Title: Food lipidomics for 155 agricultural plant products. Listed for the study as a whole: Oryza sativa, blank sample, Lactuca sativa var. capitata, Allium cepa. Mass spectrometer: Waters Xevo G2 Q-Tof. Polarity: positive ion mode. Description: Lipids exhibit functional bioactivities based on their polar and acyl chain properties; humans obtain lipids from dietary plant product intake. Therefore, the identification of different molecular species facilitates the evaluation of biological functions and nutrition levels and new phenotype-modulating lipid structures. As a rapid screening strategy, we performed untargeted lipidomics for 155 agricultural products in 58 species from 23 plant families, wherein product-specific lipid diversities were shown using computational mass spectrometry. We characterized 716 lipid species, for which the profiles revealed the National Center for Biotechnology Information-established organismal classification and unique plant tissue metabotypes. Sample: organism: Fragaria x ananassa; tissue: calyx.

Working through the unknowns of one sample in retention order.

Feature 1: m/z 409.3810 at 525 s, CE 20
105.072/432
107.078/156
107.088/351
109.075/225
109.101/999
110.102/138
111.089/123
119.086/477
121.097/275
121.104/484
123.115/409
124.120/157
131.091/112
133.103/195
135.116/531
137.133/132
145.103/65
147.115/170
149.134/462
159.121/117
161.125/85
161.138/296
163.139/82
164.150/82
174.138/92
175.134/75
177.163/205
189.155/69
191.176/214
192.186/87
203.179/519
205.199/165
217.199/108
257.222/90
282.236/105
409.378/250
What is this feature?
Ion formula C30H49+; adduct and structure open. May be an in-source fragment. Some main peaks are unassigned, so the spectrum may be mixed.

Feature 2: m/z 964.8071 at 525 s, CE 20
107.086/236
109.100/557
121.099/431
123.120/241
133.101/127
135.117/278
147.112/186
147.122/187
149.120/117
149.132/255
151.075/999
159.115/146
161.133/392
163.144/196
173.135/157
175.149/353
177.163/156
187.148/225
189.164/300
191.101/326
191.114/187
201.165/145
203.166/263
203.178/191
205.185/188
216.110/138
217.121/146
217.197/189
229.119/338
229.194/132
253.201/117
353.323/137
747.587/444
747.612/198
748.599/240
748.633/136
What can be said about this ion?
By mass alone: 161.133 C12H17+, 107.086 C8H11+.

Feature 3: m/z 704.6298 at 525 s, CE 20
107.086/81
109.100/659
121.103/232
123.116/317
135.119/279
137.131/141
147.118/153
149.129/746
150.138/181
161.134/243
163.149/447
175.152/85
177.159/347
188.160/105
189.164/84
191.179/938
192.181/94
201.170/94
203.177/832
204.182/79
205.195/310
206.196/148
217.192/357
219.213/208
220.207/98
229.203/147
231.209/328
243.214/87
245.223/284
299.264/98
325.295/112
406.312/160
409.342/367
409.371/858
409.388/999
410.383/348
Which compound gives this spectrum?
Ion formula probably C48H82NO2+. A better scan would help confirm this. Confidence 0.85.
Assigned peaks: 107.086 = C8H11+ | 109.100 = C8H13+ | 123.116 = C9H15+ | 137.131 = C10H17+ | 147.118 = C11H15+ | 161.134 = C12H17+ | 163.149 = C12H19+ | 189.164 = C14H21+ | 191.179 = C14H23+ | 205.195 = C15H25+ | 219.213 = C16H27+ | 220.207 = C15H26N+ | 231.209 = C17H27+ | 406.312 = C28H40NO+ | 409.342 = C29H45O+

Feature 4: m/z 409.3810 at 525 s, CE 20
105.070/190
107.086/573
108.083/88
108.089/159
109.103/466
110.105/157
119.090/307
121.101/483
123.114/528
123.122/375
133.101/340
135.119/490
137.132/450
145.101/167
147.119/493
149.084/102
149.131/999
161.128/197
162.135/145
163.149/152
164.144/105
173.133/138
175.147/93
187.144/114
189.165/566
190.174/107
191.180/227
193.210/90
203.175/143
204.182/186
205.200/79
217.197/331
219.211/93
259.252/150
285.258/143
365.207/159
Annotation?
Ion formula probably C30H49+. Confidence 0.89.
Assigned peaks: 105.070 = C8H9+ | 107.086 = C8H11+ | 109.103 = C8H13+ | 121.101 = C9H13+ | 133.101 = C10H13+ | 135.119 = C10H15+ | 137.132 = C10H17+ | 145.101 = C11H13+ | 149.131 = C11H17+ | 163.149 = C12H19+ | 173.133 = C13H17+ | 175.147 = C13H19+ | 189.165 = C14H21+ | 191.180 = C14H23+ | 217.197 = C16H25+ | 219.211 = C16H27+ | 285.258 = C21H33+

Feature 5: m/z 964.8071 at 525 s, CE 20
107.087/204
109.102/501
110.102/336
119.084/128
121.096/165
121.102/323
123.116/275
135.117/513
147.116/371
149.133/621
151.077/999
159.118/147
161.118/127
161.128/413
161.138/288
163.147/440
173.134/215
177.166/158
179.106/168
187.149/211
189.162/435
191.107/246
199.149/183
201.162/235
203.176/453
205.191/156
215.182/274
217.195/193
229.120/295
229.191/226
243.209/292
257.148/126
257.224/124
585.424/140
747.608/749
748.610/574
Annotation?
By mass alone: 135.117 C10H15+, 121.102 C9H13+, 121.096 C4H13N2O2+, 109.102 C8H13+, 107.087 C8H11+.

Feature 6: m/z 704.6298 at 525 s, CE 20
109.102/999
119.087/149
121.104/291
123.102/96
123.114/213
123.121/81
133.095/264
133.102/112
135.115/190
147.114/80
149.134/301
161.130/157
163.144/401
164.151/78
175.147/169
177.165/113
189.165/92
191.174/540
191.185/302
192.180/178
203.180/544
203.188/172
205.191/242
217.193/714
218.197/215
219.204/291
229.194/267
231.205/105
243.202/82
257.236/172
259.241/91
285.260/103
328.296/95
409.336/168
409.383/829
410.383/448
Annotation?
Ion formula probably C48H82NO2+. Confidence 0.60.
Assigned peaks: 109.102 = C8H13+ | 119.087 = C9H11+ | 133.102 = C10H13+ | 149.134 = C11H17+ | 175.147 = C13H19+ | 177.165 = C13H21+ | 189.165 = C14H21+ | 203.180 = C15H23+ | 217.193 = C16H25+ | 229.194 = C17H25+ | 259.241 = C19H31+ | 285.260 = C21H33+ | 409.383 = C30H49+ | 410.383 = C29H48N+

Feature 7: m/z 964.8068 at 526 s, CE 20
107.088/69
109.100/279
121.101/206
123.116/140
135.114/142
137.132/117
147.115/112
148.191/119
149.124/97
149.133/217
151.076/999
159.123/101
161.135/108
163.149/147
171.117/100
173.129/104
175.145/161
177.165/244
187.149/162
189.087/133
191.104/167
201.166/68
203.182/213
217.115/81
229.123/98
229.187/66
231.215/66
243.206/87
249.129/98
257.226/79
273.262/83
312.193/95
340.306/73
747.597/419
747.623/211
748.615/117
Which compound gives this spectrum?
By mass alone: 163.149 C12H19+, 149.133 C11H17+.

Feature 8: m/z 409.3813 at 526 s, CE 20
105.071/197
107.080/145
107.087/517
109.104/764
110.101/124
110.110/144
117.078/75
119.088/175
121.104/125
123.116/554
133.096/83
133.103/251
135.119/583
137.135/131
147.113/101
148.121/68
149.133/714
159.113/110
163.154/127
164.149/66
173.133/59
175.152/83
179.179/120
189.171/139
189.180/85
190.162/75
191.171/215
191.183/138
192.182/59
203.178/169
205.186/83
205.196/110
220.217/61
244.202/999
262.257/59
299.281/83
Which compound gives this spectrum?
Ion formula probably C30H49+. May be an in-source fragment. Some main peaks are unassigned, so the spectrum may be mixed.

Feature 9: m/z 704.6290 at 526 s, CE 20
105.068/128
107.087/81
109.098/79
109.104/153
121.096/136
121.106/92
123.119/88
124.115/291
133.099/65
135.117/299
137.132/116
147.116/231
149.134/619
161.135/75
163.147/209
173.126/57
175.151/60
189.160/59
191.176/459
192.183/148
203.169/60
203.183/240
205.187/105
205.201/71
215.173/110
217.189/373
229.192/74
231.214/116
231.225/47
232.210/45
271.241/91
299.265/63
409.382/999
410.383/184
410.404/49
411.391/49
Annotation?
Ion formula probably C48H82NO2+. A better scan would help confirm this. Some main peaks are unassigned, so the spectrum may be mixed.

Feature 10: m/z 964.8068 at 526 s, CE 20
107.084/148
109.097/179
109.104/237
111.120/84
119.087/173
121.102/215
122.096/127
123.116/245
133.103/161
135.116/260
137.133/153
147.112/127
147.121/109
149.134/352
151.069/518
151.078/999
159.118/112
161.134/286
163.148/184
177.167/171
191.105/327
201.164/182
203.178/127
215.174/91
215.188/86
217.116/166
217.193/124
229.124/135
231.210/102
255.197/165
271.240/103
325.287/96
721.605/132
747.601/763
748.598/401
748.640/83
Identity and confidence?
By mass alone: 149.134 C11H17+, 147.112 C6H15N2O2+, 121.102 C9H13+.

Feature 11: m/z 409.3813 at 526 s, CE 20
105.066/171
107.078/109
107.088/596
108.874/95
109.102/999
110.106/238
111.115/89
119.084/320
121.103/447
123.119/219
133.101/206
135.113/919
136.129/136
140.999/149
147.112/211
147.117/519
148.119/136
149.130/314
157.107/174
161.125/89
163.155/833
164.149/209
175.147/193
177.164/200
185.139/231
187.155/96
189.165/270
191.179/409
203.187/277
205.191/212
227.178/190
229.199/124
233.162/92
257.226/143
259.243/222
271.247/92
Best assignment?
Ion formula probably C30H49+. May be an in-source fragment. Some main peaks are unassigned, so the spectrum may be mixed.

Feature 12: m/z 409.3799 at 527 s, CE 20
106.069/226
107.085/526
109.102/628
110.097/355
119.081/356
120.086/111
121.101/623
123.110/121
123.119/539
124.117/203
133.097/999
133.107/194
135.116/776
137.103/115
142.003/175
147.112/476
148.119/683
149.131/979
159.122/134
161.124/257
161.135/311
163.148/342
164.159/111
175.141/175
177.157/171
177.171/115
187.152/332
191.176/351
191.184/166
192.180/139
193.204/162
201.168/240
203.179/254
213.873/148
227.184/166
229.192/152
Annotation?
Ion formula probably C30H49+. May be an in-source fragment. Some main peaks are unassigned, so the spectrum may be mixed.

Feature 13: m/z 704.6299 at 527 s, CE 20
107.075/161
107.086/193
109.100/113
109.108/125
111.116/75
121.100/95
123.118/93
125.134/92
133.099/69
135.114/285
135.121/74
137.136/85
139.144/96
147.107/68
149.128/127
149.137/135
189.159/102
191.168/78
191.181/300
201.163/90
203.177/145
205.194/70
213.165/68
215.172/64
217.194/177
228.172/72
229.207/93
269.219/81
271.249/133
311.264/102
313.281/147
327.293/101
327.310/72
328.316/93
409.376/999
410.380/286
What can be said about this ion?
Ion formula probably C48H82NO2+. Some main peaks are unassigned, so the spectrum may be mixed.

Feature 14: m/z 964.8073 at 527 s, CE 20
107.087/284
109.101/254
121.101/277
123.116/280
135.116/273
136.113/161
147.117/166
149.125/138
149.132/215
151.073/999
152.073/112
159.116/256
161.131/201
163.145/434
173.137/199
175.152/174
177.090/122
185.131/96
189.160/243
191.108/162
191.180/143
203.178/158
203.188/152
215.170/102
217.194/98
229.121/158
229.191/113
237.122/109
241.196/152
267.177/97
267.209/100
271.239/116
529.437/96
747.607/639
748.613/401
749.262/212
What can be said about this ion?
By mass alone: 147.117 C11H15+, 136.113 C9H14N+, 107.087 C8H11+.

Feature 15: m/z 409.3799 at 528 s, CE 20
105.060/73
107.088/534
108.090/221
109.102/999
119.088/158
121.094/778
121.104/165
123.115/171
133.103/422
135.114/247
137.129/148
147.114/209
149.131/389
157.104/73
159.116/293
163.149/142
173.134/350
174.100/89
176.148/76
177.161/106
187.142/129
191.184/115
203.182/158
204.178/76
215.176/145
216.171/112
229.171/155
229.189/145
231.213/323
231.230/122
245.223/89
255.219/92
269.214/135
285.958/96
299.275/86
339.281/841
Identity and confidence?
Ion formula probably C30H49+. A better scan would help confirm this. Some main peaks are unassigned, so the spectrum may be mixed.

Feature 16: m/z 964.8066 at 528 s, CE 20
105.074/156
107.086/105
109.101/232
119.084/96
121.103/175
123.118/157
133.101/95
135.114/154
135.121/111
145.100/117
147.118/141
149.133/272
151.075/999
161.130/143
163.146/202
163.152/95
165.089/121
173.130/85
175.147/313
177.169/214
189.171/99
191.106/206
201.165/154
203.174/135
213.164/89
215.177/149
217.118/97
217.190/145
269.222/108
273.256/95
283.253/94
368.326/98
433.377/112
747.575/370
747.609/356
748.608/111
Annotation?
By mass alone: 149.133 C11H17+, 123.118 C9H15+, 107.086 C8H11+.
